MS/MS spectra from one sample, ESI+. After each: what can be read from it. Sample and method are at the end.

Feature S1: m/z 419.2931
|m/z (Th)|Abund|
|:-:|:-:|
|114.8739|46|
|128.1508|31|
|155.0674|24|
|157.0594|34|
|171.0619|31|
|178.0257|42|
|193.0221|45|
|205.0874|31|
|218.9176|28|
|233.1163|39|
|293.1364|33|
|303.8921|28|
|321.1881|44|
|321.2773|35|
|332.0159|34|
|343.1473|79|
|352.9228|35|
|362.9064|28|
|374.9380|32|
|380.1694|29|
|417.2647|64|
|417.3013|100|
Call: Best ion formula, uncertain: C27H40NaO2+. Another ion of the same compound would help confirm this. RT = 366 s

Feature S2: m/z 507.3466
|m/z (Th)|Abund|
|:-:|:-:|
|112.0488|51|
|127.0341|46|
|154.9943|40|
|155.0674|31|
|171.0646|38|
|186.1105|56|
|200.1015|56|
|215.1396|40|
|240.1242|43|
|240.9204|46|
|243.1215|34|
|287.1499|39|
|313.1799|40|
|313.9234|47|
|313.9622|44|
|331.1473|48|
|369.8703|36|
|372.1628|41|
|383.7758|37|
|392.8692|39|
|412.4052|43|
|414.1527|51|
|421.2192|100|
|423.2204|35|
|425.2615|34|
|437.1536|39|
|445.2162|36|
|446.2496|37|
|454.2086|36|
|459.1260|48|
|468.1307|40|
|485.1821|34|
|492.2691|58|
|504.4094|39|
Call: Best ion formula, uncertain: C26H52O7P+. Another ion of the same compound would help confirm this. RT = 376 s

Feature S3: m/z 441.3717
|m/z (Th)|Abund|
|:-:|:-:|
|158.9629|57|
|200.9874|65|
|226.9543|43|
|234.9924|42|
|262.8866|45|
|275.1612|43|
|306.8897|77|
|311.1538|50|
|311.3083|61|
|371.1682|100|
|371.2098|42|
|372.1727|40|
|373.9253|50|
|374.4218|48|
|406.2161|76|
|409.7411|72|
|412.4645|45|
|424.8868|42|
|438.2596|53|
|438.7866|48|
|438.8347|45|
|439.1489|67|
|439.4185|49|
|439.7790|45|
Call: Best ion formula, uncertain: C30H49O2+. This scan alone may not settle the call. RT = 555 s

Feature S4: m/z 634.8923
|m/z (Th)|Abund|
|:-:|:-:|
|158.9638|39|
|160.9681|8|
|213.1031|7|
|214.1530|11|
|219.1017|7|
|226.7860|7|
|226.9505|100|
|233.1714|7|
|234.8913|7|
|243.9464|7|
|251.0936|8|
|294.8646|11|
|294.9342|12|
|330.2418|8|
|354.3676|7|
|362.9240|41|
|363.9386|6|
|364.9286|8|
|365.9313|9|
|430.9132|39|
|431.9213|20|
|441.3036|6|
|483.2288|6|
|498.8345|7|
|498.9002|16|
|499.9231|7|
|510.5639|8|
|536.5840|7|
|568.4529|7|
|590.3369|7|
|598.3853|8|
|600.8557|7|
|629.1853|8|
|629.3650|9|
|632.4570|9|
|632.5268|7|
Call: Likely inorganic or metal-containing ion. This scan alone may not settle the call. RT = 641 s

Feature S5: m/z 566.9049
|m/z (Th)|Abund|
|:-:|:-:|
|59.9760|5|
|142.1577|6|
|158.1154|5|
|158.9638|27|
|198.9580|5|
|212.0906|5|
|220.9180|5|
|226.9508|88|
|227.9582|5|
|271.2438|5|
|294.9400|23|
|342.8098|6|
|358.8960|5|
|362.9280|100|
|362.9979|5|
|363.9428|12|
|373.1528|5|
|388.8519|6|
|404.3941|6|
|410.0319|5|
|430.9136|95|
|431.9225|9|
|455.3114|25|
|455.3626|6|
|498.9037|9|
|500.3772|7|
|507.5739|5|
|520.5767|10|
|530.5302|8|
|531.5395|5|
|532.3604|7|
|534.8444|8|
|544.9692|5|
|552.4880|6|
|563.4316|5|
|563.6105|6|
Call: Likely inorganic or metal-containing ion. RT = 663 s

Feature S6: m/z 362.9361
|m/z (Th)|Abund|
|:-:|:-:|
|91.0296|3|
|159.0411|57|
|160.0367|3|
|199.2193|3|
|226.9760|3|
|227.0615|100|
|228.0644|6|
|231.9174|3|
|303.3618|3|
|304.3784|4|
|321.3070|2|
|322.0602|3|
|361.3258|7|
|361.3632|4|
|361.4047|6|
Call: Likely inorganic or metal-containing ion. This scan alone may not settle the call. RT = 677 s

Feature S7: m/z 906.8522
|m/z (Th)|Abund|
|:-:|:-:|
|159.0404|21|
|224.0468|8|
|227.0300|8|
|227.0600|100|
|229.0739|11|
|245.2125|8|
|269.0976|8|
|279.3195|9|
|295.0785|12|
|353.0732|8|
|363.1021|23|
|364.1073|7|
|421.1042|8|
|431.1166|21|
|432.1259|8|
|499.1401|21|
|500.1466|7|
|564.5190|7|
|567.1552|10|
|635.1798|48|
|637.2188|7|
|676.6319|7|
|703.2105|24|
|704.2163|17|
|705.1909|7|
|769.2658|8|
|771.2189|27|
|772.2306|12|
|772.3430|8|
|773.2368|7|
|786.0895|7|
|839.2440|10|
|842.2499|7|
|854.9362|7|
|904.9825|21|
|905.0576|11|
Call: Best ion formula, uncertain: C57H112NO6+. Some main peaks are unassigned, so the spectrum may be mixed. RT = 690 s

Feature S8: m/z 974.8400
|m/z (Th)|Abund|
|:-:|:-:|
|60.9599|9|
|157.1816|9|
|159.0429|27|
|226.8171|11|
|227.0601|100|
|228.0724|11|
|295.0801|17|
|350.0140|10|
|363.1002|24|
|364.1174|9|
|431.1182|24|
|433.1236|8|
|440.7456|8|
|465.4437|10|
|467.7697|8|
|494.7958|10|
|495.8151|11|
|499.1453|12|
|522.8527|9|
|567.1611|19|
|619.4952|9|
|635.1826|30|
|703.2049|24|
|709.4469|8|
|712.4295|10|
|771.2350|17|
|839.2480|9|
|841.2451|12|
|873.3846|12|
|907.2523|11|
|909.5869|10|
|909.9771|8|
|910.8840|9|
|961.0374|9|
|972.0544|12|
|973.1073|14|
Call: Best ion formula, uncertain: C60H112NO8+. RT = 690 s

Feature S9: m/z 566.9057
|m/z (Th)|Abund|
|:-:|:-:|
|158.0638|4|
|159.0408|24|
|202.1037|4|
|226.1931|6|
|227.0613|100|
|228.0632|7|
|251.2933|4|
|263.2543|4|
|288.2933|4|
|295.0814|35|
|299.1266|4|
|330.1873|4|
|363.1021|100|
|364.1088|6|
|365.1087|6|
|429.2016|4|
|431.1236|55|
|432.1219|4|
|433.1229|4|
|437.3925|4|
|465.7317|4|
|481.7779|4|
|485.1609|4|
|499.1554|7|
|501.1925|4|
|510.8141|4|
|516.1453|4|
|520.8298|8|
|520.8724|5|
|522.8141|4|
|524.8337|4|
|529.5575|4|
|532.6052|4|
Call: Likely inorganic or metal-containing ion. This scan alone may not settle the call. RT = 692 s

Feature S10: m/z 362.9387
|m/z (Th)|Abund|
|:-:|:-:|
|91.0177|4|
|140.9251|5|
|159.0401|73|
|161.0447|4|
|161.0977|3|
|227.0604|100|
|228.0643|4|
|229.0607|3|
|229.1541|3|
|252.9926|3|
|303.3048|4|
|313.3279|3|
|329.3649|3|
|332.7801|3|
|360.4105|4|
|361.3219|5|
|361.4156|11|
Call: Likely inorganic or metal-containing ion. This scan alone may not settle the call. RT = 708 s

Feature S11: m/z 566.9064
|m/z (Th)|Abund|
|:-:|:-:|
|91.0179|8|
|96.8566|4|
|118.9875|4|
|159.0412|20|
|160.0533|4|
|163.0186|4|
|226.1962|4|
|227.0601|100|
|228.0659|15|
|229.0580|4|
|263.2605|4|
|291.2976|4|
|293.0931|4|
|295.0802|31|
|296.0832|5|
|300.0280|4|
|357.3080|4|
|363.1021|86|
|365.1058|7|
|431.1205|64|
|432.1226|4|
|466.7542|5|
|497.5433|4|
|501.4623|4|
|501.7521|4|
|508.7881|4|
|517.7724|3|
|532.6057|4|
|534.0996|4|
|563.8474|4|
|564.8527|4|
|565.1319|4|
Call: Likely inorganic or metal-containing ion. This scan alone may not settle the call. RT = 724 s

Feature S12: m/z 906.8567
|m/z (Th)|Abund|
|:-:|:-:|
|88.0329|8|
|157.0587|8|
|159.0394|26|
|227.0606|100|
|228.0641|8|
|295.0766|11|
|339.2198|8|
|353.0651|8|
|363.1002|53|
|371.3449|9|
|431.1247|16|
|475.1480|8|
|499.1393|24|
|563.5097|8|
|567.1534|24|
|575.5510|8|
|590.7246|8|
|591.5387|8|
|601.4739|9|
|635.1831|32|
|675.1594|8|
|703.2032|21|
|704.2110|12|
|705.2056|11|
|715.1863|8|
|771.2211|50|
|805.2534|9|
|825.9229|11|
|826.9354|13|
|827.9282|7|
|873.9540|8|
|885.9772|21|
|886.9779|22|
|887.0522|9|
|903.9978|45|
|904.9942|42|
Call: Best ion formula, uncertain: C57H112NO6+. This scan alone may not settle the call. Some main peaks are unassigned, so the spectrum may be mixed. RT = 736 s

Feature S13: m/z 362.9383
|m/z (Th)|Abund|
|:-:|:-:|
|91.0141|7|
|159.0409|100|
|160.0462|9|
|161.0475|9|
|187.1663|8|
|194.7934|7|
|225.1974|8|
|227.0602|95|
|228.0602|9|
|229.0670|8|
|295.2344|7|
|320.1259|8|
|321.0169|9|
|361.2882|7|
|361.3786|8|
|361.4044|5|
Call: Likely inorganic or metal-containing ion. This scan alone may not settle the call. RT = 742 s

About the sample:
Organism or sample type: Cyanobacteria
Mass spectrometer: maXis
Preparation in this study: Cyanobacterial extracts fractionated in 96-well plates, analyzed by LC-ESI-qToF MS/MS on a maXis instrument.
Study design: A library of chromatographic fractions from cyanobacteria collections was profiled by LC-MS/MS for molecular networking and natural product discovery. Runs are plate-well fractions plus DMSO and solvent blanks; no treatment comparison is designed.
Method: LC-ESI-qToF MS/MS, maXis
Title: Cyanobacteria
Accession: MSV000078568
